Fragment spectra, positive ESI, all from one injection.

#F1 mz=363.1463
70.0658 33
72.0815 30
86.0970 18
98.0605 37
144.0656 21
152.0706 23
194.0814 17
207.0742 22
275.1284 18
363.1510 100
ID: Fragments with one fitting formula: 152.0706 C8H10NO2+, 144.0656 C6H10NO3+, 98.0605 C5H8NO+, 86.0970 C5H12N+. No formula scored well. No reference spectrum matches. RT = 518 s

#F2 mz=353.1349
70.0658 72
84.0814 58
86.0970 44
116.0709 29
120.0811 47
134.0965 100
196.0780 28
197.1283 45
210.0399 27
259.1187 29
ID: Fragments with one fitting formula: 134.0965 C9H12N+, 120.0811 C8H10N+, 116.0709 C5H10NO2+, 86.0970 C5H12N+, 84.0814 C5H10N+, 70.0658 C4H8N+. Tentative formulas, best first: C16H21N2O7+, score 0.24. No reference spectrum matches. RT = 522 s

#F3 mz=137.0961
79.0548 15 (C6H7+ (loss of C3H6O))
83.0497 17 (C5H7O+ (loss of C4H6))
93.0453 48
93.0703 35 (C7H9+ (loss of C2H4O))
95.0860 13 (C7H11+ (loss of C2H2O))
97.0652 37 (C6H9O+ (loss of C3H4))
111.0807 19 (C7H11O+ (loss of C2H2))
121.0480 100
121.0650 17 (C8H9O+ (loss of CH4))
121.1013 14
ID: Composition C9H13O+; not identified further. RT = 523 s

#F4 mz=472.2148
70.0658 61 (C4H8N+)
72.0815 63 (C4H10N+)
84.0814 78 (C5H10N+)
86.0970 100 (C5H12N+)
98.0605 55 (C5H8NO+)
124.0758 43 (C7H10NO+)
126.0915 70 (C7H12NO+)
144.0656 76 (C6H10NO3+)
224.0664 55 (C9H10N3O4+)
225.0699 47
ID: Best ion formula, uncertain: C18H30N7O8+. This spectrum alone may not be enough to confirm it. RT = 525 s

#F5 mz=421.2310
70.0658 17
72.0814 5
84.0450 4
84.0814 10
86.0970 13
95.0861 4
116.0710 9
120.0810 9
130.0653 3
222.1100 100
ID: Fragments with one fitting formula: 120.0810 C8H10N+, 116.0710 C5H10NO2+, 86.0970 C5H12N+, 84.0814 C5H10N+, 70.0658 C4H8N+. No formula scored well. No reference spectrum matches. RT = 531 s

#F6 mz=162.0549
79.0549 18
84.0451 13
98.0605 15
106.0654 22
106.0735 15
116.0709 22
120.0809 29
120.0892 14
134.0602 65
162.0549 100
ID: Composition C9H8NO2+; not identified further. RT = 542 s

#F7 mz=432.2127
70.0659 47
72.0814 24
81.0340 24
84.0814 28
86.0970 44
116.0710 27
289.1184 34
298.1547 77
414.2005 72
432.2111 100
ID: Fragments with one fitting formula: 116.0710 C5H10NO2+, 86.0970 C5H12N+, 84.0814 C5H10N+, 81.0340 C5H5O+, 72.0814 C4H10N+. No formula scored well. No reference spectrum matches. RT = 543 s

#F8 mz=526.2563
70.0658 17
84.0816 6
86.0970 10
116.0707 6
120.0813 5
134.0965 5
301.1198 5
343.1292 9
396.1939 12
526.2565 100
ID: Fragments with one fitting formula: 134.0965 C9H12N+, 120.0813 C8H10N+, 116.0707 C5H10NO2+, 86.0970 C5H12N+, 70.0658 C4H8N+. No formula scored well. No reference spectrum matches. RT = 545 s

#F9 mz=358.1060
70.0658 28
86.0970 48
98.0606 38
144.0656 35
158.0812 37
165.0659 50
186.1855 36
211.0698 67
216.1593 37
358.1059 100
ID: Fragments with one fitting formula: 165.0659 C8H9N2O2+, 158.0812 C7H12NO3+, 144.0656 C6H10NO3+, 98.0606 C5H8NO+, 86.0970 C5H12N+, 70.0658 C4H8N+. No formula scored well. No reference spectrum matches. RT = 546 s

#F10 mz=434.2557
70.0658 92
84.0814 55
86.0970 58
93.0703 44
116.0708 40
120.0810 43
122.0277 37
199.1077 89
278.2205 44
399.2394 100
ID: Fragments with one fitting formula: 120.0810 C8H10N+, 116.0708 C5H10NO2+, 93.0703 C7H9+, 86.0970 C5H12N+, 84.0814 C5H10N+, 70.0658 C4H8N+. No formula scored well. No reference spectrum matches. RT = 549 s

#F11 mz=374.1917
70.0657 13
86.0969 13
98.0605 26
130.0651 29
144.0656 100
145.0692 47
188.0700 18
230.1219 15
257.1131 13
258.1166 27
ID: Fragments with one fitting formula: 144.0656 C6H10NO3+, 130.0651 C9H8N+, 98.0605 C5H8NO+, 86.0969 C5H12N+, 70.0657 C4H8N+. No formula scored well. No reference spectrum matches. RT = 562 s

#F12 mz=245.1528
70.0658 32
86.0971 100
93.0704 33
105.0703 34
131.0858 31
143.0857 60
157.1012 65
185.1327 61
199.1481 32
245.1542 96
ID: Mass differences fit CH2O2 to 199.1481, C2H4O2 to 185.1327. Fragments with one fitting formula: 157.1012 C12H13+, 143.0857 C11H11+, 131.0858 C10H11+, 105.0703 C8H9+, 93.0704 C7H9+, 86.0971 C5H12N+, 70.0658 C4H8N+. No formula scored well. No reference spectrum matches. RT = 582 s

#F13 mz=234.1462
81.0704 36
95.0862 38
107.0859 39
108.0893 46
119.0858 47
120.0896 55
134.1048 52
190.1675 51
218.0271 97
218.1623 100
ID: Composition C12H21NNaO2+; not identified further. This ion alone may not settle the call. Some main peaks are unassigned, so the spectrum may be mixed. RT = 588 s

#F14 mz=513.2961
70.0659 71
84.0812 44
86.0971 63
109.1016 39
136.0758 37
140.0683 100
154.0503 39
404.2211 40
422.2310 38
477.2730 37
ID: Fragments with one fitting formula: 154.0503 C7H8NO3+, 136.0758 C8H10NO+, 109.1016 C8H13+, 86.0971 C5H12N+, 84.0812 C5H10N+. No formula scored well. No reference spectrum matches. RT = 594 s

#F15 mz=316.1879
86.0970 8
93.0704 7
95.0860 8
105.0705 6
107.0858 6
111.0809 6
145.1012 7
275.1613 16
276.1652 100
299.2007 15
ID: Fragments with one fitting formula: 145.1012 C11H13+, 111.0809 C7H11O+, 107.0858 C8H11+, 105.0705 C8H9+, 95.0860 C7H11+, 93.0704 C7H9+, 86.0970 C5H12N+. No formula scored well. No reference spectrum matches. RT = 611 s

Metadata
Organism or sample type: Streptomyces clavuligerus
MS platform: Q Exactive
Run details: genotype: nocE overexpression; extract: methanol
Data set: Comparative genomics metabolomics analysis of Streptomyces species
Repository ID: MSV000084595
